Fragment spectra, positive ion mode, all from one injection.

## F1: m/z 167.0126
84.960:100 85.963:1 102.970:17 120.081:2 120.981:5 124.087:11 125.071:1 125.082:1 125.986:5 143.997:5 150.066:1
Likely calcium adduct ion: CaC5H7N2O2+. Confidence 0.86. It comes off at 285 s.

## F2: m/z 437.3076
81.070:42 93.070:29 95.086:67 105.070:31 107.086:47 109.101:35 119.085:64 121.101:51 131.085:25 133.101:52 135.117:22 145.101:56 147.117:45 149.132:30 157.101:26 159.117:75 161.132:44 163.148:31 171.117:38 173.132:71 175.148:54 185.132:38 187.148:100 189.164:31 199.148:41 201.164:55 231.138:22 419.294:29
By mass alone: 173.132 C13H17+, 171.117 C13H15+, 163.148 C12H19+, 161.132 C12H17+, 159.117 C12H15+, 157.101 C12H13+, 149.132 C11H17+, 147.117 C11H15+, 145.101 C11H13+, 135.117 C10H15+, 133.101 C10H13+, 131.085 C10H11+, 121.101 C9H13+, 119.085 C9H11+, 109.101 C8H13+, 107.086 C8H11+, 105.070 C8H9+, 95.086 C7H11+, 93.070 C7H9+, 81.070 C6H9+. Tentative formulas, best first: C27H38FN4+ 0.48; C22H45O8+ 0.28; C26H45O3S+ 0.24. It comes off at 280 s.

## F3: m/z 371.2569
81.070:20[C6H9+] 93.070:13[C7H9+] 95.085:21[C7H11+] 107.085:13[C8H11+] 109.101:16[C8H13+] 119.085:9[C9H11+] 121.101:16[C9H13+] 133.102:9[C10H13+] 143.085:8[C11H11+] 145.101:16[C11H13+] 155.085:9[C12H11+] 157.101:16[C12H13+] 159.117:18[C12H15+] 169.101:8[C13H13+] 171.116:9[C13H15+] 183.117:11[C14H15+] 185.132:12[C14H17+] 197.132:19[C15H17+] 199.147:8[C15H19+] 211.148:22[C16H19+] 225.163:12[C17H21+] 252.187:10 311.200:22[C21H27O2+] 317.227:12[C24H29+] 335.237:31[C24H31O+] 353.247:100[C24H33O2+] 354.250:31 371.258:84[precursor]
Ion C24H35O3+, likely [M+H-2H2O]+ of C24H38O5; structure open. Likely class: Steroids and steroid derivatives. Confidence 0.78. It comes off at 276 s.
Possible structures for C24H38O5 [M+H-2H2O]+ (probability): CC(CCC(=O)O)C1CCC2C3C(=CC(O)C12C)C1(C)CCC(O)CC1CC3O: 0.12; CC(CCC(=O)O)C1CCC2C3C(=O)C(O)C4CC(O)CCC4(C)C3CCC12C: 0.10; CC(CCC(=O)O)C1CCC2C3C(O)C=C4CC(O)CCC4(C)C3C(O)CC12C: 0.03; something else: 0.75

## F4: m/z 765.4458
81.070:19[C6H9+] 95.085:58[C7H11+] 97.028:24[C5H5O2+] 107.086:33[C8H11+] 109.101:40[C8H13+] 119.085:18[C9H11+] 121.101:22[C9H13+] 133.101:22[C10H13+] 135.117:28[C10H15+] 139.111:21[C9H15O+] 141.018:100[C6H5O4+] 149.132:46[C11H17+] 159.117:20[C12H15+] 161.132:27[C12H17+] 175.148:22[C13H19+] 177.163:20[C13H21+] 187.148:19[C14H19+] 189.164:20[C14H21+] 201.163:27[C15H21+] 203.180:25[C15H23+] 215.180:25[C16H23+] 219.175:39[C15H23O+] 245.190:56[C17H25O+] 381.314:18[C27H41O+] 421.347:56[C30H45O+] 422.349:22 439.357:94[C30H47O2+] 440.360:31
Tentatively CC1(C)CC(=O)C2(C)CCC3(C)C(=CCC4C5(C)CCC(OC6OC(C(=O)O)C(O)C(O)C6OC6OCC(O)C(O)C6O)C(C)(CO)C5CCC43C)C2C1 or a related isomer (C41H64O13, [M+H]+). Confidence 0.51. It comes off at 281 s.

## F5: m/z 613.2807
105.070:3 107.085:5[C8H11+] 126.022:40[C2H8NO3S+] 140.068:6 145.101:3 147.117:3 157.100:3 159.117:6[C12H15+] 199.148:8[C15H19+] 208.063:13[C7H14NO4S+] 209.132:15 211.148:3 213.163:11[C16H21+] 227.143:13[C16H19O+] 227.180:7[C17H23+] 229.158:3 241.195:6[C18H25+] 319.241:25 320.245:8 337.252:51 338.256:13 462.267:100[C22H40NO9+] 463.270:36 480.278:32 481.281:13 498.287:15 499.290:6 516.299:8[C26H46NO7S+]
Tentatively 3-Sulfocholyltaurine, CC(CCC(=O)NCCS(=O)(=O)O)C1CCC2C3C(O)CC4CC(OS(=O)(=O)O)CCC4(C)C3CC(O)C12C or a related isomer (C26H45NO10S2, [M+NH4]+). Likely class: Steroids and steroid derivatives. Confidence 0.52. It comes off at 288 s.
Possible structures for C26H45NO10S2 [M+NH4]+ (probability): 3-Sulfocholyltaurine, CC(CCC(=O)NCCS(=O)(=O)O)C1CCC2C3C(O)CC4CC(OS(=O)(=O)O)CCC4(C)C3CC(O)C12C: 0.24; CC(CCC(=O)NCCS(=O)(=O)O)C1CCC2C3C(OS(=O)(=O)O)CC4CC(O)CCC4(C)C3CC(O)C12C: 0.14; CC(CCC(=O)NCCS(=O)(=O)O)C1CCC2C3C(O)CC4CC(O)CCC4(C)C3CC(OS(=O)(=O)O)C12C (in silico): 0.03; something else: 0.59

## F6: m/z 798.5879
81.070:2 109.101:2 145.101:13[C11H13+] 147.117:2 149.133:4[C11H17+] 161.132:2 163.148:2 199.148:3 201.164:2 213.164:2 215.179:4 227.179:2 245.153:3 255.174:2 259.168:2 309.257:56[C23H33+] 310.260:12 319.242:4[C24H31+] 327.268:2 337.252:15[C24H33O+] 338.255:4 355.263:49[C24H35O2+] 356.267:12 373.274:77[C24H37O3+] 374.277:17 391.284:100[C24H39O4+] 392.287:22 447.347:3
[2M+NH4]+ of C24H38O4; probably 12-Ketolithocholic acid, CC(CCC(=O)O)C1CCC2C3CCC4CC(O)CCC4(C)C3CC(=O)C12C or a near isomer. Likely class: Steroids and steroid derivatives. Another ion of the same compound would help confirm this. Confidence 0.77. It comes off at 284 s.

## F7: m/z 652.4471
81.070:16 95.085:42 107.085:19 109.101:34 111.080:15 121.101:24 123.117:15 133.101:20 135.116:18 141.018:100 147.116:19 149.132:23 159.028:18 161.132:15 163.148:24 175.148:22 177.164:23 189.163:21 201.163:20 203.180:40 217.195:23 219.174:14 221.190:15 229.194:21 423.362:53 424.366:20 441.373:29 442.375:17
By mass alone: 163.148 C12H19+, 161.132 C12H17+, 149.132 C11H17+, 147.116 C11H15+, 135.116 C10H15+, 133.101 C10H13+, 123.117 C9H15+, 121.101 C9H13+, 109.101 C8H13+, 107.085 C8H11+, 95.085 C7H11+, 81.070 C6H9+. It comes off at 287 s.

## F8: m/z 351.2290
67.055:41[C5H7+] 69.070:15[C5H9+] 71.049:11[C4H7O+] 81.070:94[C6H9+] 83.086:21[C6H11+] 85.065:10[C5H9O+] 93.070:13[C7H9+] 95.085:100[C7H11+] 96.088:9 97.101:16[C7H13+] 107.086:15[C8H11+] 109.101:61[C8H13+] 119.085:11[C9H11+] 121.101:27[C9H13+] 123.117:35[C9H15+] 133.101:15[C10H13+] 135.117:16[C10H15+] 137.132:16[C10H17+] 147.117:22[C11H15+] 149.132:9[C11H17+] 161.132:20[C12H17+] 165.127:15[C11H17O+] 173.132:8[C13H17+] 179.143:15[C12H19O+] 243.210:16[C18H27+] 261.221:24 279.231:44 280.235:10
Best ion formula, uncertain: C24H31O2+. Possibly formed in the source. Confidence 0.81. It comes off at 277 s.

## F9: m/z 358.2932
55.055:11[C4H7+] 67.055:23[C5H7+] 69.070:15[C5H9+] 79.054:12[C6H7+] 81.070:58[C6H9+] 83.086:32[C6H11+] 85.028:40[C4H5O2+] 90.977:16 93.070:33[C7H9+] 95.085:51[C7H11+] 97.101:14[C7H13+] 105.070:16[C8H9+] 107.085:37[C8H11+] 109.101:40[C8H13+] 111.081:11[C7H11O+] 119.086:14[C9H11+] 121.101:34[C9H13+] 133.101:29[C10H13+] 135.080:11[C9H11O+] 135.117:38[C10H15+] 147.116:28[C11H15+] 149.132:28[C11H17+] 161.133:15[C12H17+] 163.148:12[C12H19+] 175.112:26[C12H15O+] 215.179:13 293.210:100 323.257:31[C20H35O3+]
Best ion formula, uncertain: C20H40NO4+. Confidence 0.50. It comes off at 289 s.

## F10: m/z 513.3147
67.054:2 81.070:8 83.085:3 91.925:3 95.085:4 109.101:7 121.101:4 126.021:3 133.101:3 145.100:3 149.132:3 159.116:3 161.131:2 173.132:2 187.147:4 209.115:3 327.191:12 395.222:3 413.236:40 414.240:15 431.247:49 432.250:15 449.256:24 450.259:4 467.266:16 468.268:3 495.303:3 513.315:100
Best ion formula, uncertain: C29H46NaO6+. A better scan would help confirm this. It comes off at 278 s.

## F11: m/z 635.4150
67.054:15[C5H7+] 81.070:38[C6H9+] 93.070:20[C7H9+] 95.085:58[C7H11+] 107.085:33[C8H11+] 109.101:51[C8H13+] 111.081:15[C7H11O+] 119.086:32[C9H11+] 121.101:27[C9H13+] 123.117:26[C9H15+] 133.101:30[C10H13+] 135.117:27[C10H15+] 140.068:34 141.018:100[C6H5O4+] 147.117:15[C11H15+] 149.132:35[C11H17+] 161.132:41[C12H17+] 163.148:30[C12H19+] 175.148:32[C13H19+] 177.164:30[C13H21+] 189.163:29[C14H21+] 201.164:30[C15H21+] 203.180:47[C15H23+] 215.179:14[C16H23+] 229.195:27[C17H25+] 423.364:48[C30H47O+] 424.365:14 441.373:32[C30H49O2+]
Ion C36H59O9+, likely [M+H]+ of C36H58O9; structure open. Confidence 0.89. It comes off at 287 s.
Possible structures for C36H58O9 [M+H]+ (probability): soyasapogenol B 3-O-beta-glucuronide, CC1(C)CC(O)C2(C)CCC3(C)C(=CCC4C5(C)CCC(OC6OC(C(=O)O)C(O)C(O)C6O)C(C)(CO)C5CCC43C)C2C1: 0.17; something else: 0.83

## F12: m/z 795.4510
85.028:33[C4H5O2+] 91.039:21[C3H7O3+] 95.085:34[C7H11+] 97.028:18[C5H5O2+] 107.085:18[C8H11+] 109.101:26[C8H13+] 121.101:18[C9H13+] 127.039:21[C6H7O3+] 135.117:22[C10H15+] 141.018:100[C6H5O4+] 145.049:21[C6H9O4+] 149.132:25[C11H17+] 159.029:18[C6H7O5+] 161.132:19[C12H17+] 163.060:26[C6H11O5+] 173.133:15[C13H17+] 175.148:21[C13H19+] 177.163:19[C13H21+] 187.148:15[C14H19+] 201.163:25[C15H21+] 203.179:20[C15H23+] 215.179:23[C16H23+] 219.174:27[C15H23O+] 245.190:39[C17H25O+] 421.346:56[C30H45O+] 422.350:16 439.357:78[C30H47O2+] 440.360:26
Ion C42H67O14+, likely [M+H]+ of C42H66O14; structure open. Likely class: Prenol lipids. Confidence 0.87. It comes off at 278 s.
Possible structures for C42H66O14 [M+H]+ (probability): CC1(C)CC(=O)C2(C)CCC3(C)C(=CCC4C5(C)CCC(OC6OC(C(=O)O)C(O)C(O)C6OC6OC(CO)C(O)C(O)C6O)C(C)(CO)C5CCC43C)C2C1: 0.14; something else: 0.86

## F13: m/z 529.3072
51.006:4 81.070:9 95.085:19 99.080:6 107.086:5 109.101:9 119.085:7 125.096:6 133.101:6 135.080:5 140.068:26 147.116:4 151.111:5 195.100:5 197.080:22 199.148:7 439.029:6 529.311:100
By mass alone: 147.116 C11H15+, 133.101 C10H13+, 119.085 C9H11+, 109.101 C8H13+, 107.086 C8H11+, 95.085 C7H11+, 81.070 C6H9+. It comes off at 275 s.

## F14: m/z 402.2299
67.055:15[C5H7+] 69.070:7[C5H9+] 79.054:7[C6H7+] 81.070:24[C6H9+] 83.086:8[C6H11+] 88.076:14[C4H10NO+] 88.112:6[C5H14N+] 91.054:7[C7H7+] 93.070:15[C7H9+] 95.085:17[C7H11+] 105.070:8[C8H9+] 107.086:12[C8H11+] 109.101:11[C8H13+] 119.085:6[C9H11+] 121.101:27[C9H13+] 126.022:56[C2H8NO3S+] 133.101:10[C10H13+] 135.117:23[C10H15+] 145.101:5[C11H13+] 147.116:8[C11H15+] 149.132:8[C11H17+] 159.117:5[C12H15+] 241.195:5[C18H25+] 249.221:8[C17H29O+] 259.205:8[C18H27O+] 277.216:100[C18H29O2+] 278.219:21 402.229:15[precursor]
A weak lead: FA 18:3;O amide of taurine, C20H35NO5S, [M+H]+. Confidence 0.62. It comes off at 278 s.

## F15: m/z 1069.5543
71.013:13[C3H3O2+] 71.049:30[C4H7O+] 85.028:84[C4H5O2+] 95.085:33[C7H11+] 101.023:19[C4H5O3+] 107.085:16[C8H11+] 109.101:27[C8H13+] 121.101:14[C9H13+] 127.039:54[C6H7O3+] 129.054:21[C6H9O3+] 133.101:13[C10H13+] 135.117:15[C10H15+] 141.018:35[C6H5O4+] 145.049:100[C6H9O4+] 147.117:15[C11H15+] 149.132:16[C11H17+] 161.132:18[C12H17+] 175.148:19[C13H19+] 177.164:25[C13H21+] 189.163:23[C14H21+] 191.179:14[C14H23+] 201.164:32[C15H21+] 203.179:31[C15H23+] 215.180:12[C16H23+] 217.195:31[C16H25+] 405.352:25[C30H45+] 423.362:99[C30H47O+] 424.365:28
[M+H]+ of C54H84O21; probably Soyasaponin bg, CC1=C(O)C(=O)CC(OC2CC(C)(C)CC3C4=CCC5C6(C)CCC(OC7OC(C(=O)O)C(O)C(O)C7OC7OC(CO)C(O)C(O)C7OC7OC(C)C(O)C(O)C7O)C(C)(CO)C6CCC5(C)C4(C)CCC23C)O1 or a near isomer. Confidence 0.89. It comes off at 277 s.
Possible structures (probability): Soyasaponin bg, CC1=C(O)C(=O)CC(OC2CC(C)(C)CC3C4=CCC5C6(C)CCC(OC7OC(C(=O)O)C(O)C(O)C7OC7OC(CO)C(O)C(O)C7OC7OC(C)C(O)C(O)C7O)C(C)(CO)C6CCC5(C)C4(C)CCC23C)O1 as [M+H]+: 0.21; Primulic acid, CC1OC(OC2C(OC3CCC4(C)C(CCC5(C)C4CC=C4C6CC(C)(C)CCC6(CO)C(O)CC45C)C3(C)C)OC(C(=O)O)C(OC3OC(COC4OC(CO)C(O)C(O)C4O)C(O)C(O)C3O)C2O)C(O)C(O)C1O as [M+H-2H2O]+: 0.03; something else: 0.76

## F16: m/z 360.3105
67.054:44[C5H7+] 81.070:95[C6H9+] 83.086:26[C6H11+] 93.070:24[C7H9+] 95.085:100[C7H11+] 96.089:15 105.070:14[C8H9+] 107.085:25[C8H11+] 109.101:69[C8H13+] 110.104:14 119.085:14[C9H11+] 121.101:41[C9H13+] 122.105:15 123.117:45[C9H15+] 135.117:30[C10H15+] 136.120:15 147.116:25[C11H15+] 148.120:12 161.133:23[C12H17+] 162.135:11 165.128:11[C11H17O+] 176.151:15 203.171:11 244.214:12 261.221:37[C18H29O+] 263.190:23 279.232:80[C18H31O2+] 280.235:25
Ion C20H42NO4+, likely [M+NH4]+ of C20H38O4; structure open. A better scan would help confirm this. Confidence 0.81. It comes off at 279 s.

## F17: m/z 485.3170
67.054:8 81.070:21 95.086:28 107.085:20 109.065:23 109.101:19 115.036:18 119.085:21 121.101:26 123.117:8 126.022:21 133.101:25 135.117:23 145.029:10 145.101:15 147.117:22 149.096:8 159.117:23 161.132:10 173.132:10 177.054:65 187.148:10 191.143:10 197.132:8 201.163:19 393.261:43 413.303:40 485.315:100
By mass alone: 173.132 C13H17+, 161.132 C12H17+, 159.117 C12H15+, 149.096 C10H13O+, 147.117 C11H15+, 145.101 C11H13+, 135.117 C10H15+, 133.101 C10H13+, 123.117 C9H15+, 121.101 C9H13+, 119.085 C9H11+, 109.101 C8H13+, 109.065 C7H9O+, 107.085 C8H11+, 95.086 C7H11+, 81.070 C6H9+, 67.054 C5H7+. It comes off at 277 s.

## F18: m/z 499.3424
81.070:5[C6H9+] 95.085:7[C7H11+] 105.070:4[C8H9+] 107.085:5[C8H11+] 109.101:5[C8H13+] 119.086:5[C9H11+] 121.101:4[C9H13+] 126.022:12 133.102:4[C10H13+] 135.117:3[C10H15+] 145.101:4[C11H13+] 147.117:3[C11H15+] 159.117:3[C12H15+] 161.132:5[C12H17+] 175.148:3[C13H19+] 187.148:3[C14H19+] 199.148:3[C15H19+] 205.159:4[C14H21O+] 209.115:4 209.133:3[C16H17+] 213.164:3[C16H21+] 313.213:7 319.242:4[C24H31+] 337.251:8[C24H33O+] 355.263:7[C24H35O2+] 462.266:7 463.273:4 499.340:100[precursor]
Best ion formula, uncertain: C31H47O5+. A better scan would help confirm this. Confidence 0.79. It comes off at 289 s.

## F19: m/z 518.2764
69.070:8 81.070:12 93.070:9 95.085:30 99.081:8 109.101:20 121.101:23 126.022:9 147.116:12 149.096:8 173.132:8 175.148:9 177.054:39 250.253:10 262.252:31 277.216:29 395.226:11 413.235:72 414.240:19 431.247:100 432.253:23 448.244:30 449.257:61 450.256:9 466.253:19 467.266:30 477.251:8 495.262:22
By mass alone: 173.132 C13H17+, 147.116 C11H15+, 121.101 C9H13+, 109.101 C8H13+, 99.081 C6H11O+, 95.085 C7H11+, 93.070 C7H9+, 81.070 C6H9+, 69.070 C5H9+. It comes off at 282 s.

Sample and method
Species: Mus musculus
Acquired on: Q Exactive
Sample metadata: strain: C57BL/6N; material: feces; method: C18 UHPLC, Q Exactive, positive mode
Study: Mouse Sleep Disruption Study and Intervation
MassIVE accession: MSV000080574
